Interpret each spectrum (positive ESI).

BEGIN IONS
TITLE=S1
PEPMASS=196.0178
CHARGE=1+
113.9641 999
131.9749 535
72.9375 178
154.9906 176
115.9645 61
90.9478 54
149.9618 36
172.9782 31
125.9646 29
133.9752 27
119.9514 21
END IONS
Reads as inorganic or metal-containing ion. Confidence 0.80. tR 270 s.

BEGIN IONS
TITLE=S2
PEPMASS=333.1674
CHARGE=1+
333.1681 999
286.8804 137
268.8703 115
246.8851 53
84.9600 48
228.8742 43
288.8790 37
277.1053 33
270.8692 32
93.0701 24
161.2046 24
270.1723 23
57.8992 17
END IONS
Losses from the precursor: C4H8 to 277.1053. Low-mass fragments fit 93.0701 C7H9+. tR 271 s.

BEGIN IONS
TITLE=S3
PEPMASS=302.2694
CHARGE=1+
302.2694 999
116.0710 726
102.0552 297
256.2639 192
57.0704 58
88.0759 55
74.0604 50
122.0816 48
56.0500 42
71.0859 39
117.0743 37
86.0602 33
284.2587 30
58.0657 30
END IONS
Tentatively CCCCCCCCCCCCCNC(C(=O)O)C(C)O or a related isomer (C17H35NO3, [M+H]+). Confidence 0.70. tR 281 s.
Ranked candidates for C17H35NO3 [M+H]+: CCCCCCCCCCCCCNC(C(=O)O)C(C)O (0.70); none of these (0.30)
Assigned peaks: m/z 56.0500 C3H6N+; m/z 57.0704 C4H9+; m/z 58.0657 C3H8N+; m/z 71.0859 C5H11+; m/z 74.0604 C3H8NO+; m/z 86.0602 C4H8NO+; m/z 88.0759 C4H10NO+; m/z 102.0552 C4H8NO2+; m/z 116.0710 C5H10NO2+; m/z 122.0816 C4H12NO3+; m/z 256.2639 C16H34NO+ (loss of CH2O2); m/z 284.2587 C17H34NO2+ (loss of H2O); m/z 302.2694 precursor

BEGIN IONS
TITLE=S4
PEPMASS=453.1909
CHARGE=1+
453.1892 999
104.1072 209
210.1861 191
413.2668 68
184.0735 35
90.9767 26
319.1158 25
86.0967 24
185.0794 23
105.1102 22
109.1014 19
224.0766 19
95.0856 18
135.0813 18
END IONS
Low-mass fragments fit 135.0813 C9H11O+, 109.1014 C8H13+, 104.1072 C5H14NO+, 95.0856 C7H11+, 86.0967 C5H12N+. Possible markers: 104.1072 (choline). tR 281 s.

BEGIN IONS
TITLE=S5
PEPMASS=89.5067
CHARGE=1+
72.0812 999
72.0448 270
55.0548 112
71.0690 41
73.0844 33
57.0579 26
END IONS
Unknown. tR 299 s.

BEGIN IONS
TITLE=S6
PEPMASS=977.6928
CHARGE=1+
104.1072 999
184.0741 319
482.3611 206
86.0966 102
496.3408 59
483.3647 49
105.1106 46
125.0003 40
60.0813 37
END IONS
Low-mass fragments fit 104.1072 C5H14NO+, 86.0966 C5H12N+. Possible markers: 104.1072 (choline). tR 311 s.

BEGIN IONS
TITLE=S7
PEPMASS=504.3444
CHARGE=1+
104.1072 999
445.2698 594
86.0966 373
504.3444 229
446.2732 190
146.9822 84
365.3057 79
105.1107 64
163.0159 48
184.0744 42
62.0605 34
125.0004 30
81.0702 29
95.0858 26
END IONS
A weak lead: LPC O-16:0, C24H52NO6P, [M+Na]+. Confidence 0.57. tR 312 s.
Assigned peaks: m/z 86.0966 C5H12N+; m/z 104.1072 C5H14NO+; m/z 146.9822 C2H5NaO4P+; m/z 365.3057 C23H41O3+; m/z 445.2698 C21H43NaO6P+ (loss of C3H9N); m/z 504.3444 precursor

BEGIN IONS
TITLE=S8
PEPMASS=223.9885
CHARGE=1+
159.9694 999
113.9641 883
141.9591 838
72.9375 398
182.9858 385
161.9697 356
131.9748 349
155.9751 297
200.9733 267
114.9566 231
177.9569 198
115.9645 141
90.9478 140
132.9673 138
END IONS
Reads as inorganic or metal-containing ion. Confidence 0.80. tR 313 s.

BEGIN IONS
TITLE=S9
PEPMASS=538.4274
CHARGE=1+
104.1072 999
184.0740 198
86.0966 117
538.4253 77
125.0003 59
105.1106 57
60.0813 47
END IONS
Ion C28H61NO6P+, likely [M+H]+ of C28H60NO6P; structure open. Class: Glycerophospholipids. Confidence 0.88. tR 318 s.
Assigned peaks: m/z 60.0813 C3H10N+; m/z 86.0966 C5H12N+; m/z 104.1072 C5H14NO+; m/z 125.0003 C2H6O4P+; m/z 184.0740 C5H15NO4P+; m/z 538.4253 precursor

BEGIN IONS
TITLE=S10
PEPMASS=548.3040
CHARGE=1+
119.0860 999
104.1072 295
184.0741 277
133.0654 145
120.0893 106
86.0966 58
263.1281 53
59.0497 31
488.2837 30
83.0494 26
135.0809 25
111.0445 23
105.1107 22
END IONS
Tentative composition C33H42NO6+. Confidence 0.57. tR 337 s.
Assigned peaks: m/z 119.0860 C9H11+; m/z 133.0654 C9H9O+; m/z 184.0741 C9H12O4+•; m/z 263.1281 C15H19O4+

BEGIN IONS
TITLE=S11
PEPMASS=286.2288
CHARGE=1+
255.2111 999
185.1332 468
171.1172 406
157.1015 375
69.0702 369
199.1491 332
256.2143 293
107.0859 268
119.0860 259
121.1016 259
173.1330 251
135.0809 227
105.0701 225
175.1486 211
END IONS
Low-mass fragments fit 173.1330 C13H17+, 171.1172 C13H15+, 157.1015 C12H13+, 121.1016 C9H13+, 119.0860 C9H11+, 107.0859 C8H11+, 105.0701 C8H9+, 69.0702 C5H9+. tR 339 s.

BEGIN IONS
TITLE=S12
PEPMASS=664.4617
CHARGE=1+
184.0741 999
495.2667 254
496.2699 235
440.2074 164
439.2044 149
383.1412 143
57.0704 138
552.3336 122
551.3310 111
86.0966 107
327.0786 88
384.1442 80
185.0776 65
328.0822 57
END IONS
Low-mass fragments fit 86.0966 C5H12N+, 57.0704 C4H9+. tR 339 s.

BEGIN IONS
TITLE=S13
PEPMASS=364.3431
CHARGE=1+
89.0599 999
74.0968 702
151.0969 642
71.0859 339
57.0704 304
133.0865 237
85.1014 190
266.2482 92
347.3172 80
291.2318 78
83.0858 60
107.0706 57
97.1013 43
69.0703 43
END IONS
Tentative composition C20H46NO4+. Confidence 0.80. tR 344 s.
Assigned peaks: m/z 57.0704 C4H9+; m/z 69.0703 C5H9+; m/z 71.0859 C5H11+; m/z 83.0858 C6H11+; m/z 85.1014 C6H13+; m/z 97.1013 C7H13+; m/z 107.0706 C4H11O3+; m/z 151.0969 C6H15O4+; m/z 266.2482 C17H32NO+ (loss of C3H14O3); m/z 347.3172 C20H43O4+ (loss of NH3)

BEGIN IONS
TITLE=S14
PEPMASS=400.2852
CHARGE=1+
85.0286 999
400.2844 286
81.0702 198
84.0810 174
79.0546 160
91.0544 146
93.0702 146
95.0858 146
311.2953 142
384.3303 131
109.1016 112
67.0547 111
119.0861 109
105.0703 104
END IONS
Tentative composition C25H38NO3+. Confidence 0.79. tR 348 s.
Assigned peaks: m/z 67.0547 C5H7+; m/z 79.0546 C6H7+; m/z 81.0702 C6H9+; m/z 84.0810 C5H10N+; m/z 85.0286 C4H5O2+; m/z 91.0544 C7H7+; m/z 93.0702 C7H9+; m/z 95.0858 C7H11+; m/z 105.0703 C8H9+; m/z 109.1016 C8H13+; m/z 119.0861 C9H11+; m/z 400.2844 precursor

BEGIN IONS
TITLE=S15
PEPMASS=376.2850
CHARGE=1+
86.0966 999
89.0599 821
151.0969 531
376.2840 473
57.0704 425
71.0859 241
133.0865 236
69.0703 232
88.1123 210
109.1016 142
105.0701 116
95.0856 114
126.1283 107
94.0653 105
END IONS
Tentative composition C23H38NO3+. Confidence 0.79. tR 351 s.
Assigned peaks: m/z 57.0704 C4H9+; m/z 69.0703 C5H9+; m/z 71.0859 C5H11+; m/z 86.0966 C5H12N+; m/z 88.1123 C5H14N+; m/z 94.0653 C6H8N+; m/z 95.0856 C7H11+; m/z 105.0701 C8H9+; m/z 109.1016 C8H13+; m/z 126.1283 C8H16N+; m/z 376.2840 precursor

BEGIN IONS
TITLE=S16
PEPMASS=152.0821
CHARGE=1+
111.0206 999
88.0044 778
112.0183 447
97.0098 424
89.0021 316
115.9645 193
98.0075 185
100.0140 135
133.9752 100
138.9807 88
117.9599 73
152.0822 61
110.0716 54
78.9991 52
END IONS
Tentative composition C7H10N3O+. The call may need more than this one scan. Some main peaks are unassigned, so the spectrum may be mixed. tR 353 s.

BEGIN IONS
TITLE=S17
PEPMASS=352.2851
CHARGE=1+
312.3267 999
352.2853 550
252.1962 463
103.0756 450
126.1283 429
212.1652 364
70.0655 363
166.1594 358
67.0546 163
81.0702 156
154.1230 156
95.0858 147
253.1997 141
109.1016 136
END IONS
Ion formula C21H38NO3+; adduct and structure open. Confidence 0.98. tR 354 s.
Assigned peaks: m/z 67.0546 C5H7+; m/z 70.0655 C4H8N+; m/z 81.0702 C6H9+; m/z 95.0858 C7H11+; m/z 103.0756 C5H11O2+; m/z 109.1016 C8H13+; m/z 126.1283 C8H16N+; m/z 154.1230 C9H16NO+; m/z 166.1594 C11H20N+; m/z 212.1652 C12H22NO2+; m/z 252.1962 C15H26NO2+; m/z 352.2853 precursor

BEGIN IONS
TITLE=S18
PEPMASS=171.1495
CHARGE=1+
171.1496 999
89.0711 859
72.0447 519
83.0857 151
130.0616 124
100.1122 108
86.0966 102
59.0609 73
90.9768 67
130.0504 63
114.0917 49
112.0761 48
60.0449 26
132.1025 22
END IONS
Ion C9H19N2O+, likely [M+H]+ of C9H18N2O; structure open. Confidence 0.88. tR 355 s.
Ranked candidates for C9H18N2O [M+H]+: 3-Cyclohexyl-1,1-dimethylurea, CN(C)C(=O)NC1CCCCC1 (0.45); none of these (0.55)
Assigned peaks: m/z 59.0609 C2H7N2+; m/z 72.0447 C3H6NO+ (loss of C6H13N); m/z 83.0857 C6H11+ (loss of C3H8N2O); m/z 86.0966 C5H12N+ (loss of C4H7NO); m/z 89.0711 C3H9N2O+ (loss of C6H10); m/z 100.1122 C6H14N+ (loss of C3H5NO); m/z 112.0761 C6H10NO+ (loss of C3H9N); m/z 114.0917 C6H12NO+ (loss of C3H7N); m/z 171.1496 precursor

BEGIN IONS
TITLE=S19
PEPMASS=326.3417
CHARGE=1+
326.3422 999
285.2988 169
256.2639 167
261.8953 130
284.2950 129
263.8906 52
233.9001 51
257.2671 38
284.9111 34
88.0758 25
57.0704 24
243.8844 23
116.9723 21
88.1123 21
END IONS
Ion formula C21H44NO+; adduct and structure open. tR 358 s.

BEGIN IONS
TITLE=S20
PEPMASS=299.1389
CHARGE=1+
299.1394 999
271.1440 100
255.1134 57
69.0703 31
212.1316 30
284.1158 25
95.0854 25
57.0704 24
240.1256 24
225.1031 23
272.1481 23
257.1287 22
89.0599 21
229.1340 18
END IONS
Losses from the precursor: CO to 271.1440, C2H2O to 257.1287. Low-mass fragments fit 95.0854 C7H11+, 89.0599 C4H9O2+, 69.0703 C5H9+, 57.0704 C4H9+. Possible markers: 89.0599 (polyethylene glycol unit). Candidate ion formulas, none certain: C17H19N2O3+ (76% of fragment height). tR 358 s.

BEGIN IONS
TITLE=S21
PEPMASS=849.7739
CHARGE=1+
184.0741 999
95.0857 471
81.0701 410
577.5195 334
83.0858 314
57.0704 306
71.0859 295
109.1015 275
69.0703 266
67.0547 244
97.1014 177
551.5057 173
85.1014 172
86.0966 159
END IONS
Low-mass fragments fit 109.1015 C8H13+, 97.1014 C7H13+, 95.0857 C7H11+, 86.0966 C5H12N+, 85.1014 C6H13+, 83.0858 C6H11+, 81.0701 C6H9+, 71.0859 C5H11+, 69.0703 C5H9+, 67.0547 C5H7+, 57.0704 C4H9+. tR 365 s.

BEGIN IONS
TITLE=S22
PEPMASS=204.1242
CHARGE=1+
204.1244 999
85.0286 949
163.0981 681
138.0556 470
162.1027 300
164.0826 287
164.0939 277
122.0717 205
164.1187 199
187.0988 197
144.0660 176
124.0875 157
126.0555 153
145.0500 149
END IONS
Ion formula C10H14N5+; adduct and structure open. tR 368 s.

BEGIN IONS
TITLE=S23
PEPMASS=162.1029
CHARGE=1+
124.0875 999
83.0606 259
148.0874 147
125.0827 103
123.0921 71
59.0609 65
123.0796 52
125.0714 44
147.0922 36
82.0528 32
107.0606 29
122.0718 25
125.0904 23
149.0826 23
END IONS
Tentative composition C9H12N3+. Confidence 0.78. tR 371 s.
Assigned peaks: m/z 59.0609 C2H7N2+; m/z 83.0606 C4H7N2+ (loss of C5H5N); m/z 123.0921 C7H11N2+ (loss of C2HN); m/z 124.0875 C6H10N3+ (loss of C3H2); m/z 148.0874 C8H10N3+ (loss of CH2)

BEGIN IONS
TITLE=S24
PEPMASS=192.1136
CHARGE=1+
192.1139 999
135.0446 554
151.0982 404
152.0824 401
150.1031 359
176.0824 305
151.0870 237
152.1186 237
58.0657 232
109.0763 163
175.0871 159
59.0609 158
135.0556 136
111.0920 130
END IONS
Tentative composition C10H14N3O+. The call may need more than this one scan. Confidence 0.68. tR 377 s.
Assigned peaks: m/z 58.0657 C3H8N+; m/z 59.0609 C2H7N2+; m/z 109.0763 C6H9N2+ (loss of C4H5NO); m/z 111.0920 C6H11N2+ (loss of C4H3NO); m/z 135.0556 C7H7N2O+ (loss of C3H7N); m/z 150.1031 C8H12N3+ (loss of C2H2O); m/z 151.0870 C8H11N2O+ (loss of C2H3N); m/z 152.0824 C7H10N3O+ (loss of C3H4); m/z 175.0871 C10H11N2O+ (loss of NH3); m/z 176.0824 C9H10N3O+ (loss of CH4); m/z 192.1139 precursor

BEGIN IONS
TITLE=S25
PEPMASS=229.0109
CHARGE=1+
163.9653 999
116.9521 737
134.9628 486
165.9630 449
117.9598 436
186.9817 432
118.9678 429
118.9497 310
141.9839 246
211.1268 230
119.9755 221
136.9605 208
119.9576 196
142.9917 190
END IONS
Reads as inorganic or metal-containing ion. Confidence 0.80. tR 379 s.

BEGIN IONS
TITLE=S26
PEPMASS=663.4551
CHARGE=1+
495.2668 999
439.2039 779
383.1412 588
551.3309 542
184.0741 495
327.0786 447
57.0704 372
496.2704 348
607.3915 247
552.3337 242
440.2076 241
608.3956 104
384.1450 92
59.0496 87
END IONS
Losses from the precursor: C4H8 to 607.3915. Low-mass fragments fit 59.0496 C3H7O+, 57.0704 C4H9+. tR 380 s.

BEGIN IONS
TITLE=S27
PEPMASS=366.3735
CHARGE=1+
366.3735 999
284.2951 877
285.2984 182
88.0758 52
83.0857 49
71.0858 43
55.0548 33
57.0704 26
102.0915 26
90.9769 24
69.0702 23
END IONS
[M+H]+ of C24H47NO; probably N-cyclohexyloctadecanamide, CCCCCCCCCCCCCCCCCC(=O)NC1CCCCC1 or a near isomer. Class: Fatty Acyls. Confidence 0.77. tR 380 s.
Ranked candidates for C24H47NO [M+H]+: N-cyclohexyloctadecanamide, CCCCCCCCCCCCCCCCCC(=O)NC1CCCCC1 (0.77); none of these (0.23)
Assigned peaks: m/z 71.0858 C5H11+; m/z 83.0857 C6H11+; m/z 88.0758 C4H10NO+; m/z 284.2951 C18H38NO+ (loss of C6H10); m/z 366.3735 precursor

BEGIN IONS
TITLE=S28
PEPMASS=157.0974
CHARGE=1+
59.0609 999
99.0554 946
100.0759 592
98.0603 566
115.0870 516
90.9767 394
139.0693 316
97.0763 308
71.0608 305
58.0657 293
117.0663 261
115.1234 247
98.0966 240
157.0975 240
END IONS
Ion C7H13N2O2+, likely [M+H]+ of C7H12N2O2; structure open. Confidence 0.76. tR 381 s.
Assigned peaks: m/z 58.0657 C3H8N+ (loss of C4H5NO2); m/z 59.0609 C2H7N2+ (loss of C5H6O2); m/z 71.0608 C3H7N2+ (loss of C4H6O2); m/z 97.0763 C5H9N2+ (loss of C2H4O2); m/z 98.0603 C5H8NO+ (loss of C2H5NO); m/z 98.0966 C6H12N+ (loss of CHNO2); m/z 99.0554 C4H7N2O+ (loss of C3H6O); m/z 100.0759 C5H10NO+ (loss of C2H3NO); m/z 115.0870 C5H11N2O+ (loss of C2H2O); m/z 117.0663 C4H9N2O2+ (loss of C3H4); m/z 157.0975 precursor

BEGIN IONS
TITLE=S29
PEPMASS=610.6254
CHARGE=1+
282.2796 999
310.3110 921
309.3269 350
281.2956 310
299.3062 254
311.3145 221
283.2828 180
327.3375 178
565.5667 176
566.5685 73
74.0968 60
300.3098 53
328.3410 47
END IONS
Losses from the precursor: C2H7N to 565.5667. Candidate ion formulas, none certain: C38H80N3O2+ (75% of fragment height). If C38H80N3O2+: fragment formulas: 565.5667 C36H73N2O2+, 327.3375 C20H43N2O+, 310.3110 C20H40NO+, 309.3269 C20H41N2+, 299.3062 C18H39N2O+, 282.2796 C18H36NO+, 281.2956 C18H37N2+, 74.0968 C4H12N+. tR 382 s.

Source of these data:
Sample origin: Mus musculus
Instrument: Q Exactive
Preparation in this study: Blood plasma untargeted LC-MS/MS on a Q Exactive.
Sample metadata: time: 10 weeks; material: blood plasma
Project: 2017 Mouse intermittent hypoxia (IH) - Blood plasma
